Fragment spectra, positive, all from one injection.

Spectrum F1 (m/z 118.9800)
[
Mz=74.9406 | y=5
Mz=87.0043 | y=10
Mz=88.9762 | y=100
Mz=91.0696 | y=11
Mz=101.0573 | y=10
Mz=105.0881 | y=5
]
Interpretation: Reads as inorganic or metal-containing ion. A better scan would help confirm this. Confidence 0.78. Retention time: 0.6 min.

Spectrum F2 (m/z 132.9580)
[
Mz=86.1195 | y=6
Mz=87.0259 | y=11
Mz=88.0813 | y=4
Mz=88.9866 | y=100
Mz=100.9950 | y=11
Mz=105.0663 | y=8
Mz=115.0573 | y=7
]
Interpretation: Reads as inorganic or metal-containing ion. Confidence 0.80. Retention time: 0.6 min.

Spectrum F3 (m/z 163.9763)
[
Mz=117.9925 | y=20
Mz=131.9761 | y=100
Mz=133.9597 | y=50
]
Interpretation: Reads as inorganic or metal-containing ion. A better scan would help confirm this. Confidence 0.68. Retention time: 0.6 min.

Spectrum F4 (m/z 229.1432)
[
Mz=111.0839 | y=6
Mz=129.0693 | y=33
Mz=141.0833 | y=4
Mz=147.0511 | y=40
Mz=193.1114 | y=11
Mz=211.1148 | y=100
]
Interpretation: Ion formula probably C12H21O4+. A better scan would help confirm this. Some main peaks are unassigned, so the spectrum may be mixed. Retention time: 0.6 min.

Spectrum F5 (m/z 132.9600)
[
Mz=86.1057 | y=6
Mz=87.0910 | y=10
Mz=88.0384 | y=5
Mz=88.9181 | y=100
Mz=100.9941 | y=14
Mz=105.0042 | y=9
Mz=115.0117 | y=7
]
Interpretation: Reads as inorganic or metal-containing ion. A better scan would help confirm this. Confidence 0.78. Retention time: 0.7 min.

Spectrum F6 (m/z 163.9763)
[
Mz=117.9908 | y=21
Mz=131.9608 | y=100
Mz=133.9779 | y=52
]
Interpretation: Reads as inorganic or metal-containing ion. A better scan would help confirm this. Confidence 0.65. Retention time: 0.7 min.

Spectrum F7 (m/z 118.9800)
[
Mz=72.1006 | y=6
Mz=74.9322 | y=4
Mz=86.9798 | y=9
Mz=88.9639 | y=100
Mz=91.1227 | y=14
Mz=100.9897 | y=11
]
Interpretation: Reads as inorganic or metal-containing ion. A better scan would help confirm this. Confidence 0.78. Retention time: 0.7 min.

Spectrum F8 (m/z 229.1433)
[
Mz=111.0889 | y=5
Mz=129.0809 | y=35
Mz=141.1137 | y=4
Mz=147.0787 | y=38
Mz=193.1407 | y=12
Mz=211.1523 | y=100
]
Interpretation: Ion formula probably C12H21O4+. A better scan would help confirm this. Some main peaks are unassigned, so the spectrum may be mixed. Retention time: 0.7 min.

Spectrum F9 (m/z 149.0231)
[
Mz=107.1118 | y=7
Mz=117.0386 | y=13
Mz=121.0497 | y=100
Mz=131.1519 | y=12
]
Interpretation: Ion formula probably C8H5O3+. A better scan would help confirm this. Some main peaks are unassigned, so the spectrum may be mixed. Retention time: 0.7 min.

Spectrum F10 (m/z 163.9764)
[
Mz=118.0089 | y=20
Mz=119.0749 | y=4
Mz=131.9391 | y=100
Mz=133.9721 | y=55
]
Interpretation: Reads as inorganic or metal-containing ion. A better scan would help confirm this. Confidence 0.74. Retention time: 0.7 min.

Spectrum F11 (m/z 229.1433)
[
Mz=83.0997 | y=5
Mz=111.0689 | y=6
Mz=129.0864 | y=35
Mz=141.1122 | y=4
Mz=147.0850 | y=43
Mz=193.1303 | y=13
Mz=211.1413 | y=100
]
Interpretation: Likely formula C12H20O4 ([M+H]+, ion C12H21O4+). Some main peaks are unassigned, so the spectrum may be mixed. Retention time: 0.7 min.

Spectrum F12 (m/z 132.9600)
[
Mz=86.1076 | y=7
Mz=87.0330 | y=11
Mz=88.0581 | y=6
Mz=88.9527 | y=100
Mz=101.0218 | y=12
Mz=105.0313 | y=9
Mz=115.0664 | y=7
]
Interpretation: Reads as inorganic or metal-containing ion. A better scan would help confirm this. Confidence 0.78. Retention time: 0.7 min.

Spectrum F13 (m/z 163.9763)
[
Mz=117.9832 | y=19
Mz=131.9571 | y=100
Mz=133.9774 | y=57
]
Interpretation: Reads as inorganic or metal-containing ion. A better scan would help confirm this. Confidence 0.70. Retention time: 0.7 min.

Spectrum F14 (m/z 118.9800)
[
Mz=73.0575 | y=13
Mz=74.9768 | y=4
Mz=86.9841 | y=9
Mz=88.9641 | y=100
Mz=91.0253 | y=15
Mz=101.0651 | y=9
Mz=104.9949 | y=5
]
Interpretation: Reads as inorganic or metal-containing ion. A better scan would help confirm this. Confidence 0.78. Retention time: 0.7 min.

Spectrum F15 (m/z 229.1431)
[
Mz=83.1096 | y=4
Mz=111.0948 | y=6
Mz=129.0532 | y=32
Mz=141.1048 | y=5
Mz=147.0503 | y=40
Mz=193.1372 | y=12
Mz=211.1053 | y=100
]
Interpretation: Ion formula probably C12H21O4+. A better scan would help confirm this. Some main peaks are unassigned, so the spectrum may be mixed. Retention time: 0.7 min.

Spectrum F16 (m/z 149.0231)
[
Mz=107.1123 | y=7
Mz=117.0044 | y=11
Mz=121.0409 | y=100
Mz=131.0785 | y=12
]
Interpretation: Ion formula probably C8H5O3+. A better scan would help confirm this. Some main peaks are unassigned, so the spectrum may be mixed. Retention time: 0.7 min.

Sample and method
Organism: Homo sapiens
Mass spectrometer: LTQ Orbitrap Velos (Thermo Scientific)
Study design: Untargeted metabolomics of maternal plasma to study metabolic changes across the three trimesters of pregnancy. Runs are individual plasma samples and pooled QC injections acquired in two batches in positive mode.
Material: maternal plasma
Title: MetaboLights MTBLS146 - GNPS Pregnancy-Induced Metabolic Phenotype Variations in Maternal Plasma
Keywords: Homo sapiens
